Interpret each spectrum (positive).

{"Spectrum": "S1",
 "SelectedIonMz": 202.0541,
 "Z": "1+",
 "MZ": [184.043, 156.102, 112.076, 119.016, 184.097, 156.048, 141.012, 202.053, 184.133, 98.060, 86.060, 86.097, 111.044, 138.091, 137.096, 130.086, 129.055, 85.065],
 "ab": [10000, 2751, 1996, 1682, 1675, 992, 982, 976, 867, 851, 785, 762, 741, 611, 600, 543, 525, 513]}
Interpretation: C8H12NO3S+; most likely C8H11NO3S as [M+H]+. No structure assigned. Confidence 0.77. RT = 55 s.
Peaks: 85.065 = C5H9O+; 86.060 = C4H8NO+; 86.097 = C5H12N+; 98.060 = C5H8NO+; 111.044 = C6H7O2+ (C2H5NOS lost); 112.076 = C6H10NO+ (C2H2O2S lost); 119.016 = C4H7O2S+ (C4H5NO lost); 129.055 = C6H9O3+ (C2H3NS lost); 130.086 = C6H12NO2+ (C2OS lost); 138.091 = C8H12NO+ (O2S lost); 156.048 = C7H10NOS+ (CH2O2 lost); 184.043 = C8H10NO2S+ (H2O lost); 202.053 = C8H12NO3S+ (precursor)

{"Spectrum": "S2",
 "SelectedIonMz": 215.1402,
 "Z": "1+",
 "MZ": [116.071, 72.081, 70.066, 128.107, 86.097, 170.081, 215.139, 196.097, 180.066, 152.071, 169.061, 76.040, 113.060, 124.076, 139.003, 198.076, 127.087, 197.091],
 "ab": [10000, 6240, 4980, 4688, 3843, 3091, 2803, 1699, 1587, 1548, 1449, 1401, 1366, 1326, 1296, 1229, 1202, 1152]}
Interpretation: C10H19N2O3+; most likely C10H18N2O3 as [M+H]+. No structure assigned. Class: Carboxylic acids and derivatives. Confidence 0.81. RT = 37 s.
Peaks: 70.066 = C4H8N+; 72.081 = C4H10N+; 76.040 = C2H6NO2+; 86.097 = C5H12N+; 113.060 = C6H9O2+; 116.071 = C5H10NO2+ (C5H9NO lost); 124.076 = C7H10NO+ (C3H9NO2 lost); 127.087 = C6H11N2O+ (C4H8O2 lost); 128.107 = C7H14NO+ (C3H5NO2 lost); 152.071 = C8H10NO2+ (C2H9NO lost); 170.081 = C8H12NO3+ (C2H7N lost); 215.139 = C10H19N2O3+ (precursor)

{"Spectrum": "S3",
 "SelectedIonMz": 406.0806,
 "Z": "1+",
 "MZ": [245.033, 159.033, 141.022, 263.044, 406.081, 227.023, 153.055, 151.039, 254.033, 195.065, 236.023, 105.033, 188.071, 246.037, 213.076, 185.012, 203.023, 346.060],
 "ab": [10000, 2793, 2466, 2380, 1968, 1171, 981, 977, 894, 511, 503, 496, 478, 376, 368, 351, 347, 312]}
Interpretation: Probably not a sample metabolite as such: calcium adduct ion, CaC17H20NO8+. Confidence 0.58. RT = 71 s

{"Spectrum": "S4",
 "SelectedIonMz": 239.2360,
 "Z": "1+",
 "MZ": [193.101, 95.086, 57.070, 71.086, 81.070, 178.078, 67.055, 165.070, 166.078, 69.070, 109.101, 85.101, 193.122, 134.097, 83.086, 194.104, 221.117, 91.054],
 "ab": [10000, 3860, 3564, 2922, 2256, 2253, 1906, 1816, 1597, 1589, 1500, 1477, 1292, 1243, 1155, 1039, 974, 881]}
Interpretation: Composition C16H31O+; not identified further. Confidence 0.98. RT = 23 s.
Peaks: 57.070 = C4H9+; 67.055 = C5H7+; 69.070 = C5H9+; 71.086 = C5H11+; 81.070 = C6H9+; 83.086 = C6H11+; 85.101 = C6H13+; 95.086 = C7H11+; 109.101 = C8H13+

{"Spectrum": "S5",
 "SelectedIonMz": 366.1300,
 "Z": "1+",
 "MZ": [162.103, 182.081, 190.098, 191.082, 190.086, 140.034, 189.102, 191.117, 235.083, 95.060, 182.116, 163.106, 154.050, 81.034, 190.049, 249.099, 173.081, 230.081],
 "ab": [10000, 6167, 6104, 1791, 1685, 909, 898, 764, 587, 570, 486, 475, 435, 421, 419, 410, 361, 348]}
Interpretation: Precursor loses C6H8O6 to 190.098. Fragments with one fitting formula: 140.034 C6H6NO3+, 95.060 C5H7N2+. Ranked ion formulas (unconfirmed): C16H20N3O7+, score 0.49. RT = 45 s

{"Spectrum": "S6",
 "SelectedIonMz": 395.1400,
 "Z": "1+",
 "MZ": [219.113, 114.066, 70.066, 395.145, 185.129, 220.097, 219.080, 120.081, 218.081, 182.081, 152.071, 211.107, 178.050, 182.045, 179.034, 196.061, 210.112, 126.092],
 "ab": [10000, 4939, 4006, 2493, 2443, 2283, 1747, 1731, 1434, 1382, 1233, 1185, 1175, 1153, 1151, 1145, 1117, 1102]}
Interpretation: Fragments with one fitting formula: 120.081 C8H10N+, 70.066 C4H8N+. Ranked ion formulas (unconfirmed): C17H23N4O5S+, score 0.14. RT = 42 s

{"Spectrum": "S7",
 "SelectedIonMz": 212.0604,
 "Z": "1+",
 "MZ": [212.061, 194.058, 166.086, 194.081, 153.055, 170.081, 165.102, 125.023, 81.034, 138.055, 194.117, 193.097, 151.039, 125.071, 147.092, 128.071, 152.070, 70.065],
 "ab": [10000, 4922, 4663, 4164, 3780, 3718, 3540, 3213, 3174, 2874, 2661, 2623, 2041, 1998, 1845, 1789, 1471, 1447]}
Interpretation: Fragments with one fitting formula: 147.092 C9H11N2+, 70.065 C4H8N+. RT = 68 s

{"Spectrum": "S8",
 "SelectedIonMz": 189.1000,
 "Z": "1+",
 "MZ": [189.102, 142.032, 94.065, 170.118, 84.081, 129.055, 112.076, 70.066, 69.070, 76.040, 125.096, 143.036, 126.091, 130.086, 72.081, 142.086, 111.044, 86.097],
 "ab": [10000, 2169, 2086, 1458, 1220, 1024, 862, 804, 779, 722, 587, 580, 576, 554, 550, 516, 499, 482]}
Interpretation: Fragments with one fitting formula: 94.065 C6H8N+, 86.097 C5H12N+, 84.081 C5H10N+, 76.040 C2H6NO2+, 72.081 C4H10N+, 70.066 C4H8N+, 69.070 C5H9+. RT = 43 s

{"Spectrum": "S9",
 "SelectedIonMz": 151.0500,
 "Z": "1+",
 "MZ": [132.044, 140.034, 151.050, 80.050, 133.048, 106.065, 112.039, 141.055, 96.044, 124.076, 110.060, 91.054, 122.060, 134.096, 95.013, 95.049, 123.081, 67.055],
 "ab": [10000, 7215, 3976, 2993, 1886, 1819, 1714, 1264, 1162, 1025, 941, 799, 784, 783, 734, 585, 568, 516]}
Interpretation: Composition C7H7N2O2+; not identified further. May be an in-source fragment. RT = 59 s

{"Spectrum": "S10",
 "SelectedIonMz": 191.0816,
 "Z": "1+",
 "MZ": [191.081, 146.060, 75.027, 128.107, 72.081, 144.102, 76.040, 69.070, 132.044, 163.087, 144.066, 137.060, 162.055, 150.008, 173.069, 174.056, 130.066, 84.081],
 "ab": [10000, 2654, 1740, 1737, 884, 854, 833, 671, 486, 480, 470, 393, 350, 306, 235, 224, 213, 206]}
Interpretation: Composition C10H11N2O2+; not identified further. A better scan would help confirm this. RT = 54 s

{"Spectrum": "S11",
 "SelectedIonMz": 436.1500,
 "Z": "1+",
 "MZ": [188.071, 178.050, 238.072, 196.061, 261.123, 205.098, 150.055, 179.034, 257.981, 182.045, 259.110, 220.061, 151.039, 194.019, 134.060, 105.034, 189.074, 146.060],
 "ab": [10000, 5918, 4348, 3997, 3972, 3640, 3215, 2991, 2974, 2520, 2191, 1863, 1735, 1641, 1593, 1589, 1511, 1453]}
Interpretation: Ranked ion formulas (unconfirmed): C23H22N3O6+, score 0.26. RT = 75 s

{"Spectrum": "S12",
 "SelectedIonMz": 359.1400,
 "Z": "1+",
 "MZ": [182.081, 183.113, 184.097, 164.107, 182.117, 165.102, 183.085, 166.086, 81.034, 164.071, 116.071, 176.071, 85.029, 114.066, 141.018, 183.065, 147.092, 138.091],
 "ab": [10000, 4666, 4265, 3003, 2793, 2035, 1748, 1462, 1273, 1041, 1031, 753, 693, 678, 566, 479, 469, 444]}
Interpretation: Fragments with one fitting formula: 116.071 C5H10NO2+, 85.029 C4H5O2+. RT = 43 s

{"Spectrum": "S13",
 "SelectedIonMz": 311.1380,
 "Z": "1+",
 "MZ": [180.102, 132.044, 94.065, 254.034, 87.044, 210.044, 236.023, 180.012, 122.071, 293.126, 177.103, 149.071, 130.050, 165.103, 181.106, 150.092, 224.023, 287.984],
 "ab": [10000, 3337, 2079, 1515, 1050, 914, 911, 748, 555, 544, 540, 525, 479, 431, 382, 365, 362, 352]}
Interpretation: Tentative composition C18H19N2O3+. Confidence 0.68. RT = 73 s.
Peaks: 87.044 = C4H7O2+; 94.065 = C6H8N+; 130.050 = C5H8NO3+; 132.044 = C8H6NO+; 149.071 = C8H9N2O+; 165.103 = C9H13N2O+; 177.103 = C10H13N2O+; 180.102 = C10H14NO2+

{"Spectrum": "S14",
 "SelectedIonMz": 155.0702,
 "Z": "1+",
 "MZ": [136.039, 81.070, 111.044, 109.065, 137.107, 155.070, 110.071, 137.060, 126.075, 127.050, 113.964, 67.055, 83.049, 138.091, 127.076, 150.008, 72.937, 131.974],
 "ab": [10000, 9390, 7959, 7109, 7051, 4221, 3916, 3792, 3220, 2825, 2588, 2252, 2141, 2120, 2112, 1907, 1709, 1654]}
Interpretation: Precursor loses H2O to 137.060, CO to 127.076, CH2O2 to 109.065, C2H2O3 to 81.070. Fragments with one fitting formula: 127.050 C5H7N2O2+, 81.070 C6H9+, 67.055 C5H7+. RT = 44 s

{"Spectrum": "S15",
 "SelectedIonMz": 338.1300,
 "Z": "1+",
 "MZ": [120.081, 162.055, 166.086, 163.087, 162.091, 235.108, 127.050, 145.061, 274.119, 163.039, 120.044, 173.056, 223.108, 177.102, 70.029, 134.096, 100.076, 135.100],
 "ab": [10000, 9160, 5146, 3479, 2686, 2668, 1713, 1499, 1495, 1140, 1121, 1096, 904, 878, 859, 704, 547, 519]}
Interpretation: Fragments with one fitting formula: 173.056 C6H9N2O4+, 145.061 C5H9N2O3+, 134.096 C9H12N+, 127.050 C5H7N2O2+, 120.081 C8H10N+, 70.029 C3H4NO+. RT = 42 s

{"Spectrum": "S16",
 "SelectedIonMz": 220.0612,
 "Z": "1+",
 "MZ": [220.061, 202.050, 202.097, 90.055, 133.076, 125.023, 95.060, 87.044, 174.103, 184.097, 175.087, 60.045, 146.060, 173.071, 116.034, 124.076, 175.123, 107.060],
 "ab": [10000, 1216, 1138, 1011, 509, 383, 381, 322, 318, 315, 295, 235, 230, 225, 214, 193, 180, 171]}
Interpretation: Precursor loses H2O to 202.050, C2H2O3 to 146.060. Fragments with one fitting formula: 87.044 C4H7O2+. RT = 46 s

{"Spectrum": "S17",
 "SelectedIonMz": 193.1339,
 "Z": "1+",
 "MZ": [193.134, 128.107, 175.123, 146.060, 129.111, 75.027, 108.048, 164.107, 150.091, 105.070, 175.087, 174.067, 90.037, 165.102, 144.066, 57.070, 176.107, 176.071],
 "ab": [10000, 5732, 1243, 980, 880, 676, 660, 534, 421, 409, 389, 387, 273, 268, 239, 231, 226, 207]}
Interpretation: C11H17N2O+; most likely C11H16N2O as [M+H]+. No structure assigned. Confidence 0.77. RT = 73 s.
Peaks: 57.070 = C4H9+; 105.070 = C8H9+ (C3H8N2O lost); 128.107 = C7H14NO+ (C4H3N lost); 150.091 = C9H12NO+ (C2H5N lost); 164.107 = C10H14NO+ (CH3N lost); 165.102 = C9H13N2O+ (C2H4 lost); 175.123 = C11H15N2+ (H2O lost); 193.134 = C11H17N2O+ (precursor)

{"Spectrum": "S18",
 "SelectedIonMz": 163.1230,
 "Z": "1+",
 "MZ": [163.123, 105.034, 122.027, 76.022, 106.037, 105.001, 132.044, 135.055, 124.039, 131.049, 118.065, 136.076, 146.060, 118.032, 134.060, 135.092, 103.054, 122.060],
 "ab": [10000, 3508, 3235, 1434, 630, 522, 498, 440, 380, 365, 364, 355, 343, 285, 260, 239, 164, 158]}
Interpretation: Tentative composition C10H15N2+. This spectrum alone may not be enough to confirm it. RT = 65 s

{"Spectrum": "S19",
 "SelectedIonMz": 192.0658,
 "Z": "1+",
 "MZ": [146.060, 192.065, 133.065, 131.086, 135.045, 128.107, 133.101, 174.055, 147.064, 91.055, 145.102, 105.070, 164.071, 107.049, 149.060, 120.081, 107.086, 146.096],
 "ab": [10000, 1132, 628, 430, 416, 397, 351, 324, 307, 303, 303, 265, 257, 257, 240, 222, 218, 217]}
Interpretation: [M+H]+ of C10H9NO3, probably (2-oxo-2,3-dihydro-1H-indol-3-yl)acetic acid, O=C(O)CC1C(O)=Nc2ccccc21. Class: Indoles and derivatives. Confidence 0.71. RT = 16 s.
Peaks: 133.065 = C9H9O+ (CHNO2 lost); 135.045 = C8H7O2+ (C2H3NO lost); 146.060 = C9H8NO+ (CH2O2 lost); 192.065 = C10H10NO3+ (precursor)
Possible structures for C10H9NO3 [M+H]+ (probability): (2-oxo-2,3-dihydro-1H-indol-3-yl)acetic acid, O=C(O)CC1C(O)=Nc2ccccc21, p=71%; 4-hydroxy-1,2-dihydroquinoline-2-carboxylic acid, O=C(O)C1C=C(O)c2ccccc2N1, p=3%; not listed, p=26%

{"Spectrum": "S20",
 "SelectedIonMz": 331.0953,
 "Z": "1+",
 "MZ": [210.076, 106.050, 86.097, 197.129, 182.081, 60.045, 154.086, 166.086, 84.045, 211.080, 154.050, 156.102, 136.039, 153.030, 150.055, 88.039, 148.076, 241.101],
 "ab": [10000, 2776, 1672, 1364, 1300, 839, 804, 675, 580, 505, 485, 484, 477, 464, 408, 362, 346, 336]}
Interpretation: Fragments with one fitting formula: 106.050 C3H8NO3+, 86.097 C5H12N+, 84.045 C4H6NO+, 60.045 C2H6NO+. Ranked ion formulas (unconfirmed): C13H19N2O6S+, score 0.15. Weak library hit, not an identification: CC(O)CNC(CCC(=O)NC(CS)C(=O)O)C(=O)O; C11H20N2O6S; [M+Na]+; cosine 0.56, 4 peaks. RT = 60 s

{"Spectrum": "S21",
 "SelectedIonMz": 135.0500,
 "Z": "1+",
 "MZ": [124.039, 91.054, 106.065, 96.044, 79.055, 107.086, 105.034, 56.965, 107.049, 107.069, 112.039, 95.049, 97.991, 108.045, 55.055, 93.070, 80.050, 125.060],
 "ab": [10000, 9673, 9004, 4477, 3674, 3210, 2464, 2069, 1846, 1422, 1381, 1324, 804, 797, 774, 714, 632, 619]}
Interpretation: Unassigned. RT = 57 s

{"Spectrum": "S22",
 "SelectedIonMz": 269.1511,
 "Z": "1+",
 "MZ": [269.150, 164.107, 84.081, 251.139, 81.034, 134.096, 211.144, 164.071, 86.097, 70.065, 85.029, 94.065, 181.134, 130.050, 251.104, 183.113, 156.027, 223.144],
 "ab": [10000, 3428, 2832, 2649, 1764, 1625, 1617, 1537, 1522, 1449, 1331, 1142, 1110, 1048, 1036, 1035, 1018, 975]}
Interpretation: Precursor loses CH2O2 to 223.144. Ranked ion formulas (unconfirmed): C13H21N2O4+, score 0.86. Top candidate: [M+H]+ of C13H20N2O4. Under C13H21N2O4+: main product ions: 251.139 C13H19N2O3+, 223.144 C12H19N2O2+, 211.144 C11H19N2O2+, 183.113 C9H15N2O2+, 181.134 C10H17N2O+, 164.107 C10H14NO+, 164.071 C9H10NO2+, 134.096 C9H12N+, 130.050 C5H8NO3+, 94.065 C6H8N+, 86.097 C5H12N+, 85.029 C4H5O2+, 84.081 C5H10N+, 81.034 C5H5O+, 70.065 C4H8N+. RT = 55 s

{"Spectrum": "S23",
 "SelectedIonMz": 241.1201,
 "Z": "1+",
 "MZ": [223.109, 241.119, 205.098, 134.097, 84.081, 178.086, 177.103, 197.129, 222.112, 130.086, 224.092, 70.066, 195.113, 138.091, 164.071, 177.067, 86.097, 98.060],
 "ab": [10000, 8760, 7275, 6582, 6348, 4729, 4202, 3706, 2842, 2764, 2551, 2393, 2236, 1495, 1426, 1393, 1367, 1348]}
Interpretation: Precursor loses H2O to 223.109. Ranked ion formulas (unconfirmed): C11H17N2O4+, score 0.75. Top candidate: [M+H]+ of C11H16N2O4. Under C11H17N2O4+: peaks explained: 224.092 C11H14NO4+, 223.109 C11H15N2O3+, 205.098 C11H13N2O2+, 197.129 C10H17N2O2+, 195.113 C10H15N2O2+, 178.086 C10H12NO2+, 177.103 C10H13N2O+, 177.067 C9H9N2O2+, 164.071 C9H10NO2+, 138.091 C8H12NO+, 134.097 C9H12N+, 130.086 C6H12NO2+, 98.060 C5H8NO+, 86.097 C5H12N+, 84.081 C5H10N+, 70.066 C4H8N+. RT = 60 s

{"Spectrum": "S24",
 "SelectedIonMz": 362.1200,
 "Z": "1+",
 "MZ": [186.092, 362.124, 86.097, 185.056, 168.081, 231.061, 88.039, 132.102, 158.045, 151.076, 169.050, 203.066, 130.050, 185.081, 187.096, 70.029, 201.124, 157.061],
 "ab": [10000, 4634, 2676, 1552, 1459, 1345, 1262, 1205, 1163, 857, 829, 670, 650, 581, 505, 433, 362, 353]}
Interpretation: Ranked ion formulas (unconfirmed): C13H20N3O9+, score 0.50. Top candidate: [M+H]+ of C13H19N3O9. Under C13H20N3O9+: fragment formulas: 231.061 C8H11N2O6+, 203.066 C7H11N2O5+, 186.092 C12H12NO+, 185.081 C9H13O4+, 185.056 C7H9N2O4+, 169.050 C8H9O4+, 168.081 C12H10N+, 158.045 C6H8NO4+, 151.076 C9H11O2+, 132.102 C6H14NO2+, 130.050 C5H8NO3+, 88.039 C3H6NO2+, 86.097 C5H12N+, 70.029 C3H4NO+. RT = 53 s

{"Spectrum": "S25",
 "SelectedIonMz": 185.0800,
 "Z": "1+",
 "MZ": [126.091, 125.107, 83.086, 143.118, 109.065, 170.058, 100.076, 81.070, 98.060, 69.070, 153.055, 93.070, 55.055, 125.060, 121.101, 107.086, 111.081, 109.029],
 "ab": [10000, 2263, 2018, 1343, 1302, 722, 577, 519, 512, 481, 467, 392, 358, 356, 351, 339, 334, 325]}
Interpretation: Tentative composition C9H13O4+. Some main peaks are unassigned, so the spectrum may be mixed. RT = 12 s

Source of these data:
Organism or sample type: Homo sapiens
Mass spectrometer: Q Exactive
Study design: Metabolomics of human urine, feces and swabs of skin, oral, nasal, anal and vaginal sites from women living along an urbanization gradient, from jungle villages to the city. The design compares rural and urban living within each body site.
This injection: extract: methanol; material: urine; method: C18 positive ESI, Q Exactive; clinical group: healthy
Study: Amerindians UrbanizationGradient
Tags: feces, urine, skin, urban
